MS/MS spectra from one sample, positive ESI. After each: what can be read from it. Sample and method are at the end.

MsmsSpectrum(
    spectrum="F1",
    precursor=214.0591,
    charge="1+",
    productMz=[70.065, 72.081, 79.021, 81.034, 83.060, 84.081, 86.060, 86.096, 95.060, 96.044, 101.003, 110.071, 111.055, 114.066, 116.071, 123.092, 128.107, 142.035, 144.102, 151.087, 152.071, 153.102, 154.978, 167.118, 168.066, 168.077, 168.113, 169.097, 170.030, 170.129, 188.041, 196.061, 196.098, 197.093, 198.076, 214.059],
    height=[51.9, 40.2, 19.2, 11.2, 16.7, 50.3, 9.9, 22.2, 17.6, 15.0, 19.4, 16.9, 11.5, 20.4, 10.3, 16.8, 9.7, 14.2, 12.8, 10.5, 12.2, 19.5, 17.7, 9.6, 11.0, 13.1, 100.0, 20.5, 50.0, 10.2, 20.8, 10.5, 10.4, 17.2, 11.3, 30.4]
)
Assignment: Best ion formula, uncertain: C6H13KN3O3+. Eluted at 0.3 min.

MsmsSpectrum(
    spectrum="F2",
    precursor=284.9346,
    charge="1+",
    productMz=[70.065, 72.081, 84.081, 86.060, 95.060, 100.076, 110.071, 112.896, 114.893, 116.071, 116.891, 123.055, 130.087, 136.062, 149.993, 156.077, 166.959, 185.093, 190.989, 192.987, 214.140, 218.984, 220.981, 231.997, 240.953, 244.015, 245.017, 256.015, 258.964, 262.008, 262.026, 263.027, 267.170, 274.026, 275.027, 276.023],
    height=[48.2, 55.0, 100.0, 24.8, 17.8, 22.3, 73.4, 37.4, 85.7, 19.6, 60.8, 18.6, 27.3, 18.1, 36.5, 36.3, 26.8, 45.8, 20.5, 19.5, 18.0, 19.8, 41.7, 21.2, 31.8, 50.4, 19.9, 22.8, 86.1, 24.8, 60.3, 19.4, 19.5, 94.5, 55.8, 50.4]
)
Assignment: Reads as inorganic or metal-containing ion. This scan alone may not settle the call. Eluted at 0.2 min.

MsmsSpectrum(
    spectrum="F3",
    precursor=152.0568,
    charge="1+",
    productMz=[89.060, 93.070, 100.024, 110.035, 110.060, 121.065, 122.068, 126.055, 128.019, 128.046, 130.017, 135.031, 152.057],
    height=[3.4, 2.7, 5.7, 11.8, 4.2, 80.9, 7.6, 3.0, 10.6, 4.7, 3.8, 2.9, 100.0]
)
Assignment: Ion formula C5H6N5O+; adduct and structure open. Eluted at 0.4 min.

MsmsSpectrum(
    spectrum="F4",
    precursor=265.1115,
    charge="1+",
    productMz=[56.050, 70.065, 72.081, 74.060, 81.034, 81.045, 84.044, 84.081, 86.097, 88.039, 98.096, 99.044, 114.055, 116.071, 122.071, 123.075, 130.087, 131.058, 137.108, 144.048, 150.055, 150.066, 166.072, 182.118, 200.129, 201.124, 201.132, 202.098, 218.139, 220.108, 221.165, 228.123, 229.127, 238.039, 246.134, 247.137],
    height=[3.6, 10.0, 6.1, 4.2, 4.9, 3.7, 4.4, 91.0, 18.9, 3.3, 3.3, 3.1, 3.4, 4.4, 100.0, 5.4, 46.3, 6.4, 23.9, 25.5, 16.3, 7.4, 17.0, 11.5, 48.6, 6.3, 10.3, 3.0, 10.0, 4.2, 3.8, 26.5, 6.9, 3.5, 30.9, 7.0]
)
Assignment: Best ion formula, uncertain: C12H17N4OS+. Class: Diazines. Eluted at 0.3 min.
Peak assignments: 70.065 C4H8N+ | 72.081 C4H10N+ | 74.060 C3H8NO+ | 81.034 C5H5O+ | 84.044 C4H6NO+ | 84.081 C5H10N+ | 86.097 C5H12N+ | 122.071 C6H8N3+ | 137.108 C8H13N2+ | 144.048 C6H10NOS+ | 150.066 C7H8N3O+

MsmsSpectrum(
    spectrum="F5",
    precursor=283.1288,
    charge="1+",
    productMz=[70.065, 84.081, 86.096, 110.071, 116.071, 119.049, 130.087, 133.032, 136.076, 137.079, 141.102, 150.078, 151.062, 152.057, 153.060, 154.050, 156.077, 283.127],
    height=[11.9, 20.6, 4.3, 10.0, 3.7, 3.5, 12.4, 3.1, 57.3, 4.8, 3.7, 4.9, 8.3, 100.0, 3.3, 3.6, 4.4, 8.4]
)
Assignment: Best ion formula, uncertain: C13H19N2O5+. Eluted at 0.3 min.

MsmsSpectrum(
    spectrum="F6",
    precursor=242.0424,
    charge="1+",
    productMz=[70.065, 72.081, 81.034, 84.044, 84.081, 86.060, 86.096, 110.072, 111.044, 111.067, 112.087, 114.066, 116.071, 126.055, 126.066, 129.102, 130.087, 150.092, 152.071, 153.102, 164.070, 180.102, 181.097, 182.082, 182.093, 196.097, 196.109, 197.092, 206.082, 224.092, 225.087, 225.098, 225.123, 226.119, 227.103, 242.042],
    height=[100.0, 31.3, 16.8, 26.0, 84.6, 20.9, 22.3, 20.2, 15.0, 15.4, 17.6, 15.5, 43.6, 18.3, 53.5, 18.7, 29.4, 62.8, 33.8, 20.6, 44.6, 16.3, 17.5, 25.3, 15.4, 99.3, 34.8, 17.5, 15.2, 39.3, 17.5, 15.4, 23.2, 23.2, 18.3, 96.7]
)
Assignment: Best ion formula, uncertain: C8H13KNO5+. Eluted at 0.3 min.

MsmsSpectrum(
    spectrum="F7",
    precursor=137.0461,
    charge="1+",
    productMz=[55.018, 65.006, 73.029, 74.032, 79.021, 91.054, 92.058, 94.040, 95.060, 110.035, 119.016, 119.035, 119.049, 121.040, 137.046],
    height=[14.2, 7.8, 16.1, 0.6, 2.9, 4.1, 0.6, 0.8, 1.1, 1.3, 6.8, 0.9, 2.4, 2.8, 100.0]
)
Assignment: Likely formula C5H4N4O ([M+H]+, ion C5H5N4O+). Eluted at 0.3 min.

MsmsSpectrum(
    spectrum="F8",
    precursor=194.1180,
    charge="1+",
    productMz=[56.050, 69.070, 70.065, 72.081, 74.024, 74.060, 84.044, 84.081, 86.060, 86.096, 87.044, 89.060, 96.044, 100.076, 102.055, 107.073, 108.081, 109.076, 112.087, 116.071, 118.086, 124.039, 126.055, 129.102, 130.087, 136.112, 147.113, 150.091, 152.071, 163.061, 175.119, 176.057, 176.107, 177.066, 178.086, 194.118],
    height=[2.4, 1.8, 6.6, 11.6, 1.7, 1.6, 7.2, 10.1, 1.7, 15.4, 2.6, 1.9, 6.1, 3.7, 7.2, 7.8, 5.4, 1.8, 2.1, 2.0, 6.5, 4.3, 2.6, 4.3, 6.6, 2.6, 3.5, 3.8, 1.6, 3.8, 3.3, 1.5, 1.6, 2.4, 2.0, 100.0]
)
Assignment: Likely formula C11H15NO2 ([M+H]+, ion C11H16NO2+). Eluted at 0.3 min.
Peak assignments: 56.050 C3H6N+ | 69.070 C5H9+ | 70.065 C4H8N+ | 72.081 C4H10N+ | 74.024 C2H4NO2+ | 74.060 C3H8NO+ | 84.044 C4H6NO+ | 84.081 C5H10N+ | 86.060 C4H8NO+ | 86.096 C5H12N+ | 87.044 C4H7O2+ | 96.044 C5H6NO+ (C6H10O lost) | 100.076 C5H10NO+ (C6H6O lost) | 102.055 C4H8NO2+ (C7H8 lost) | 107.073 C7H9N+• | 108.081 C7H10N+ (C4H6O2 lost) | 116.071 C5H10NO2+ (C6H6 lost) | 118.086 C5H12NO2+ (C6H4 lost) | 124.039 C6H6NO2+ (C5H10 lost) | 126.055 C6H8NO2+ (C5H8 lost) | 130.087 C6H12NO2+ (C5H4 lost) | 136.112 C9H14N+ (C2H2O2 lost) | 150.091 C9H12NO+ (C2H4O lost) | 152.071 C8H10NO2+ (C3H6 lost) | 176.107 C11H14NO+ (H2O lost) | 178.086 C10H12NO2+ (CH4 lost) | 194.118 C11H16NO2+ (precursor)

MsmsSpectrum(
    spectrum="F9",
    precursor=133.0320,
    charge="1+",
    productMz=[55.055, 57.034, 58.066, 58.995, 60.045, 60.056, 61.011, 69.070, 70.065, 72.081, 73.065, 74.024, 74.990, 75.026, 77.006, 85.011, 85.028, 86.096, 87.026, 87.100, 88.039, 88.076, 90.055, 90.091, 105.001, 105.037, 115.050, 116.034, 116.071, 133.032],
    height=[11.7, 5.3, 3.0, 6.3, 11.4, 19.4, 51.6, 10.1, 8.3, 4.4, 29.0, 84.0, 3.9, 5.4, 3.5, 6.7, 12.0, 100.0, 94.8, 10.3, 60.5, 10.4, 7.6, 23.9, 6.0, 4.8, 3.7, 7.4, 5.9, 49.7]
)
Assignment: Neutral losses: CH2O2 to 87.026, CH4S to 85.028. Small ions: 85.028 C4H5O2+, 73.065 C4H9O+, 69.070 C5H9+, 60.045 C2H6NO+, 57.034 C3H5O+, 55.055 C4H7+. Eluted at 0.3 min.

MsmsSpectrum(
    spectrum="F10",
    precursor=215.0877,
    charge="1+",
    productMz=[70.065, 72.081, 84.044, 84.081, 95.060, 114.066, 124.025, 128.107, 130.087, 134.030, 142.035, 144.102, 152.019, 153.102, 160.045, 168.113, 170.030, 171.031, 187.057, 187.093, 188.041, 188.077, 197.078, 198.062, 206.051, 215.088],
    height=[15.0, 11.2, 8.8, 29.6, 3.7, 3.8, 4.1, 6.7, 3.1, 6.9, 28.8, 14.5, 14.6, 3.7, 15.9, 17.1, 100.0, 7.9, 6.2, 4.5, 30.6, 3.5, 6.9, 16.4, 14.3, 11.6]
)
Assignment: Neutral losses: NH3 to 198.062, C2H7N to 170.030. Eluted at 0.2 min.

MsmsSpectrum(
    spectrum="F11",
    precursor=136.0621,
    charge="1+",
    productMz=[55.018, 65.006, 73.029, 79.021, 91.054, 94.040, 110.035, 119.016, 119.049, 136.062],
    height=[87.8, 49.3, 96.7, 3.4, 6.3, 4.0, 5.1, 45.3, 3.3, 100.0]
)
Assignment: Best ion formula, uncertain: C5H6N5+. Some main peaks are unassigned, so the spectrum may be mixed. Eluted at 0.3 min.

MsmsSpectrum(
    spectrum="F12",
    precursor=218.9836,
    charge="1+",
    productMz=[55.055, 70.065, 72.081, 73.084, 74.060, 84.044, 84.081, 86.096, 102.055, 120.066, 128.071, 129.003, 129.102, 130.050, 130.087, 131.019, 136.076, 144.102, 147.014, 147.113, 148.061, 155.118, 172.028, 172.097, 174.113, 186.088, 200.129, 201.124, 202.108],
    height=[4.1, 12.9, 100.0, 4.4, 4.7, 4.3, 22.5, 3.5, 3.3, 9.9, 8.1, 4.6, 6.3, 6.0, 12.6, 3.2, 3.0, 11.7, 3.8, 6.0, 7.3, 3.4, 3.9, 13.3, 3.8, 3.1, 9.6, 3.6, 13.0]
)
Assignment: No annotation. Eluted at 0.2 min.

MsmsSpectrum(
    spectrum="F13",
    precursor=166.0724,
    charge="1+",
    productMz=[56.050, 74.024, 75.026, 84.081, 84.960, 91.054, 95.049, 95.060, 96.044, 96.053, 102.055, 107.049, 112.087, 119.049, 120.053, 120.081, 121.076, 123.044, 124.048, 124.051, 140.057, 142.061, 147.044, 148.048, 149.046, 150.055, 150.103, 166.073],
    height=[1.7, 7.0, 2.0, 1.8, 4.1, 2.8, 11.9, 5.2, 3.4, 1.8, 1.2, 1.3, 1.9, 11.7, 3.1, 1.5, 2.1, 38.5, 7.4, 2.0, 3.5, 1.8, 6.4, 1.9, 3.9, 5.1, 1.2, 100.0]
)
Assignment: Best ion formula, uncertain: C6H8N5O+. Eluted at 0.3 min.

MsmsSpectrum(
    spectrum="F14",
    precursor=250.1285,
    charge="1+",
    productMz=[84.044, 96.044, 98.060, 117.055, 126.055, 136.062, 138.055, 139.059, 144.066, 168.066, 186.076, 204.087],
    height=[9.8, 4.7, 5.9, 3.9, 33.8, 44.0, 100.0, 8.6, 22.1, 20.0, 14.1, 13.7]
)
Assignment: Tentatively CCOC1OC(CO)C(O)C(O)C1NC(C)=O (C10H19NO6, [M+H]+). Class: Organooxygen compounds. Eluted at 0.4 min.
Structure candidates for C10H19NO6 [M+H]+, most likely first: CCOC1OC(CO)C(O)C(O)C1NC(C)=O: 0.65 | something else: 0.35
Peak assignments: 84.044 C4H6NO+ | 96.044 C5H6NO+ | 98.060 C5H8NO+ | 126.055 C6H8NO2+ | 138.055 C7H8NO2+ | 144.066 C6H10NO3+ | 168.066 C8H10NO3+ (C2H10O3 lost) | 186.076 C8H12NO4+ (C2H8O2 lost) | 204.087 C8H14NO5+ (C2H6O lost)

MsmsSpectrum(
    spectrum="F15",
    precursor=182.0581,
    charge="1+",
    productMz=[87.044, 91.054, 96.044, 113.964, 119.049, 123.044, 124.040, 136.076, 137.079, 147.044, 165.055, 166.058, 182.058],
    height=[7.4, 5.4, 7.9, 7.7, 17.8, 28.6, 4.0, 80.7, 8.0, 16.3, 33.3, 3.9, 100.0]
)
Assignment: Small ions: 124.040 C6H6NO2+, 123.044 C7H7O2+, 91.054 C7H7+, 87.044 C4H7O2+. Eluted at 0.3 min.

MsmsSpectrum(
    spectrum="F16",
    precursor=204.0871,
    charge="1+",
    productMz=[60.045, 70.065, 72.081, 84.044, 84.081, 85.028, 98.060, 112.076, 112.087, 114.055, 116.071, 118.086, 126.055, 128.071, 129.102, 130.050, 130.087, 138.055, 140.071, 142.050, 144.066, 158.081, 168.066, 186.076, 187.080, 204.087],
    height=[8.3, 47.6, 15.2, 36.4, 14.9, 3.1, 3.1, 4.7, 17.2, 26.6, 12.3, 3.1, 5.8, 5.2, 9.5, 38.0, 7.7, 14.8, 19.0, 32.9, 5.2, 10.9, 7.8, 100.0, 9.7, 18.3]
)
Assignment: Likely formula C8H13NO5 ([M+H]+, ion C8H14NO5+). Class: Carboxylic acids and derivatives. Eluted at 0.3 min.
Peak assignments: 60.045 C2H6NO+ | 70.065 C4H8N+ | 72.081 C4H10N+ | 84.044 C4H6NO+ | 84.081 C5H10N+ | 112.076 C6H10NO+ (C2H4O4 lost) | 114.055 C5H8NO2+ (C3H6O3 lost) | 116.071 C5H10NO2+ (C3H4O3 lost) | 126.055 C6H8NO2+ (C2H6O3 lost) | 128.071 C6H10NO2+ (C2H4O3 lost) | 130.050 C5H8NO3+ (C3H6O2 lost) | 130.087 C6H12NO2+ (C2H2O3 lost) | 138.055 C7H8NO2+ (CH6O3 lost) | 140.071 C7H10NO2+ (CH2O2 + H2O lost) | 142.050 C6H8NO3+ (C2H6O2 lost) | 144.066 C6H10NO3+ (C2H4O2 lost) | 158.081 C7H12NO3+ (CH2O2 lost) | 168.066 C8H10NO3+ (2 H2O lost) | 186.076 C8H12NO4+ (H2O lost) | 204.087 C8H14NO5+ (precursor)

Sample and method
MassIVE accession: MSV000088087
